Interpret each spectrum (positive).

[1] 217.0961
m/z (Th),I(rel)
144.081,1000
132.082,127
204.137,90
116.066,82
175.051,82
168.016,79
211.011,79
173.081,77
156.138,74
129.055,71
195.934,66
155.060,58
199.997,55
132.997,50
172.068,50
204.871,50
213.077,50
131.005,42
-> Low-mass fragments fit 173.081 C8H13O4+. Eluted at 2.3 min.

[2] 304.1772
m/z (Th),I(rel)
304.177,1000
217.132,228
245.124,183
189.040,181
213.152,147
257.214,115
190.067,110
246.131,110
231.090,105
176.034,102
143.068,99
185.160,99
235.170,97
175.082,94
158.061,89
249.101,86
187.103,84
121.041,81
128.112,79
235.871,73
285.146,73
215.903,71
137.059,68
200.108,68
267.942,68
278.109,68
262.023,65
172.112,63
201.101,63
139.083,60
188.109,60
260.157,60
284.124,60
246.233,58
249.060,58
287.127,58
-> No confident match or formula. Eluted at 2.1 min.

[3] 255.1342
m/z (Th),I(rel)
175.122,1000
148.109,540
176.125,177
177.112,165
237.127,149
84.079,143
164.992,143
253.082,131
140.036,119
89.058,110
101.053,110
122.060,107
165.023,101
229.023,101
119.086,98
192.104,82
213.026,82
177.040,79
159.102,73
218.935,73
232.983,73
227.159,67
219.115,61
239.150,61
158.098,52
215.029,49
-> Likely pyrraline, NC(CCCCn1c(C=O)ccc1CO)C(=O)O (C12H18N2O4, [M+H]+). Eluted at 1.9 min.
Peak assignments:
  177.112 C8H17O4+ (loss of C4H2N2)
  175.122 C11H15N2+ (loss of CH4O4)
  122.060 C7H8NO+ (loss of C5H11NO3)
Chance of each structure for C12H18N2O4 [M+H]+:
  pyrraline, NC(CCCCn1c(C=O)ccc1CO)C(=O)O, p=0.79
  other, p=0.21

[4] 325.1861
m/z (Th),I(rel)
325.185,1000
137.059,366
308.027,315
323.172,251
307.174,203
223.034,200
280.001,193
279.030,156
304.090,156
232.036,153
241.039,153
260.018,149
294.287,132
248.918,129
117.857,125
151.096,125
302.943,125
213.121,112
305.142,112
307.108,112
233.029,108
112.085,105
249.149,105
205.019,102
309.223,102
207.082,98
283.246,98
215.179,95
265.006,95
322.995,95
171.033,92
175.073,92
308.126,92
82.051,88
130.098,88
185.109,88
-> Neutral losses: H2O to 307.174. Low-mass fragments fit 151.096 C6H15O4+. Eluted at 2.3 min.

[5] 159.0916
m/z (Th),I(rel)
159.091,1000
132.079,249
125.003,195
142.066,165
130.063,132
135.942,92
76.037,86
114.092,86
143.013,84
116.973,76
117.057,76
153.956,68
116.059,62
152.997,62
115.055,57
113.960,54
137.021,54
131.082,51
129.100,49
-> Best ion formula, uncertain: C10H11N2+. Eluted at 2.0 min.

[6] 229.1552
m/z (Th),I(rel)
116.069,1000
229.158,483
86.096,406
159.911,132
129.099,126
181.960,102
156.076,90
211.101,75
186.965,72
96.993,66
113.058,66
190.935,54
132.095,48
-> Likely formula C11H20N2O3 ([M+H]+, ion C11H21N2O3+). This scan alone may not settle the call. Eluted at 2.1 min.
Peak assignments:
  116.069 C5H10NO2+ (loss of C6H11NO)
  86.096 C5H12N+ (loss of C6H9NO3)

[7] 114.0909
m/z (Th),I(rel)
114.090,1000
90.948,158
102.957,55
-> Ion formula C6H12NO+; adduct and structure open. This scan alone may not settle the call. Eluted at 2.0 min.

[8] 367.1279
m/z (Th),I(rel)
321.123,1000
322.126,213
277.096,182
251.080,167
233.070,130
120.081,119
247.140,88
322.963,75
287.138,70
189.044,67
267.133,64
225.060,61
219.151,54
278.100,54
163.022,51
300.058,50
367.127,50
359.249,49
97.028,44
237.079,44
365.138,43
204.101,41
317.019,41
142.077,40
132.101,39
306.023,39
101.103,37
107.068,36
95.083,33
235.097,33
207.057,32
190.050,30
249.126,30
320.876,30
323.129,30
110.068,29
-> Best ion formula, uncertain: C20H19N2O5+. This scan alone may not settle the call. Eluted at 2.4 min.
Peak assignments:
  367.127 precursor
  321.123 C19H17N2O3+ (loss of CH2O2)
  277.096 C17H13N2O2+ (loss of C3H6O3)
  251.080 C15H11N2O2+ (loss of C5H8O3)
  233.070 C15H9N2O+ (loss of C5H10O4)
  204.101 C12H14NO2+ (loss of C8H5NO3)
  120.081 C8H10N+
  97.028 C5H5O2+

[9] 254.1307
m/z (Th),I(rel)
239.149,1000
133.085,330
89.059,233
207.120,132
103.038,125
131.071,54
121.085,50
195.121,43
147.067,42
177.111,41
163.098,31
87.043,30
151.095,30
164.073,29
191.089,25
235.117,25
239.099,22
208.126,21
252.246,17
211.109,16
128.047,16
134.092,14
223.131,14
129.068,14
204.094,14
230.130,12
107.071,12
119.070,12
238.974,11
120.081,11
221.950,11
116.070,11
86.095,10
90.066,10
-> No confident match or formula. Eluted at 2.2 min.

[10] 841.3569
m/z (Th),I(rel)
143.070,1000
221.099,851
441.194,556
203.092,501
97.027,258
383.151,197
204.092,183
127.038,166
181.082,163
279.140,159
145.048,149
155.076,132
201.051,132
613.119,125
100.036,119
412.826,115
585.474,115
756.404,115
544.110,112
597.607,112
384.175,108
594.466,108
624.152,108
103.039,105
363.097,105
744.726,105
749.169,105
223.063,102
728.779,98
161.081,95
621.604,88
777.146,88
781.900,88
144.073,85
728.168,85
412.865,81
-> Best ion formula, uncertain: C33H61O24+. This scan alone may not settle the call. Eluted at 2.2 min.

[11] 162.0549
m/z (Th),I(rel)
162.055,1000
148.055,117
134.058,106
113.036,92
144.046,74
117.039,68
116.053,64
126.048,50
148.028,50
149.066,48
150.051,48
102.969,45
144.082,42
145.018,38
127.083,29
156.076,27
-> Ion formula C9H8NO2+; adduct and structure open. Possibly formed in the source. Eluted at 2.4 min.

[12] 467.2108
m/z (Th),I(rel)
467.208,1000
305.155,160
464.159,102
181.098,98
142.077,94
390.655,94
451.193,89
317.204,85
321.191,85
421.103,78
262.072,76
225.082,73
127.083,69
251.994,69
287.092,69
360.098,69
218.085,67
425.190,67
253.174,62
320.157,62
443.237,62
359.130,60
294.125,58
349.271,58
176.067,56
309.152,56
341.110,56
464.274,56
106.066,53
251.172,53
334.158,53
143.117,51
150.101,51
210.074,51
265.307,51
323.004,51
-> Best ion formula, uncertain: C18H36NaO12+. This scan alone may not settle the call. Eluted at 2.3 min.

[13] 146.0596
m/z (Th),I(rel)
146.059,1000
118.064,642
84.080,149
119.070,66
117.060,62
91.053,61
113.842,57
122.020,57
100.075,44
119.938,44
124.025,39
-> Ion formula C9H8NO+; adduct and structure open. This scan alone may not settle the call. Eluted at 2.0 min.
Peak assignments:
  146.059 precursor
  118.064 C8H8N+ (loss of CO)
  91.053 C7H7+ (loss of C2HNO)

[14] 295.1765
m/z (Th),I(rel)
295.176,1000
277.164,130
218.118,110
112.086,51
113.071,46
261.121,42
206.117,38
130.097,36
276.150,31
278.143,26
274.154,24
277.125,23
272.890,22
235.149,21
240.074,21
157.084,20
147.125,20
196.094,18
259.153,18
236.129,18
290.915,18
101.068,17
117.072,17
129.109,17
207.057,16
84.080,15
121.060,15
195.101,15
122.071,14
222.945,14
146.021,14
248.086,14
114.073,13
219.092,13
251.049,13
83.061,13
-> Best ion formula, uncertain: C14H23N4O3+. Eluted at 2.1 min.

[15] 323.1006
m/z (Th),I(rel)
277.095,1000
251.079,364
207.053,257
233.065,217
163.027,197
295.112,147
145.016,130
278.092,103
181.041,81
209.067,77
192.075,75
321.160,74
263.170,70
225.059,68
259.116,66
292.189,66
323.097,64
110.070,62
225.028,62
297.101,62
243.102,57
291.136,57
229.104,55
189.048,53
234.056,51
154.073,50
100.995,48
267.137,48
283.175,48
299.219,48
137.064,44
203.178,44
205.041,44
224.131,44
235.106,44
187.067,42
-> [M+H]+ of C11H19N2O7P; best candidate, uncertain: CC(C)(C)c1onc(OCP(=O)(O)O)c1CC(N)C(=O)O. This scan alone may not settle the call. Eluted at 2.2 min.
Peak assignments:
  323.097 precursor
  277.095 C10H18N2O5P+ (loss of CH2O2)
  251.079 C8H16N2O5P+ (loss of C3H4O2)
  209.067 C6H14N2O4P+ (loss of C5H6O3)
  163.027 C4H8N2O3P+ (loss of C7H12O4)
Chance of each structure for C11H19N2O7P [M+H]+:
  CC(C)(C)c1onc(OCP(=O)(O)O)c1CC(N)C(=O)O, p=0.66
  other, p=0.34

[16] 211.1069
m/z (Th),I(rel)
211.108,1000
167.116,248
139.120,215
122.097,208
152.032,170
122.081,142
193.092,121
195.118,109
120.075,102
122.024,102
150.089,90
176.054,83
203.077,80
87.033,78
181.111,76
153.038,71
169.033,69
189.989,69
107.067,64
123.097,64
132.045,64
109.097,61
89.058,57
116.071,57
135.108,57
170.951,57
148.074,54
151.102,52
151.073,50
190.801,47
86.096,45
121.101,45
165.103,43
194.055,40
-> Ion formula C10H15N2O3+; adduct and structure open. This scan alone may not settle the call. Eluted at 2.3 min.

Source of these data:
Organism or sample type: Homo sapiens
MS platform: maXis
Study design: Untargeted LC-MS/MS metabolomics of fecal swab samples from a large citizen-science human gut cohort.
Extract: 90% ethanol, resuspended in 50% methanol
Material: feces
Data set: AmericanGut3K dataset
Tags: Fecal
MassIVE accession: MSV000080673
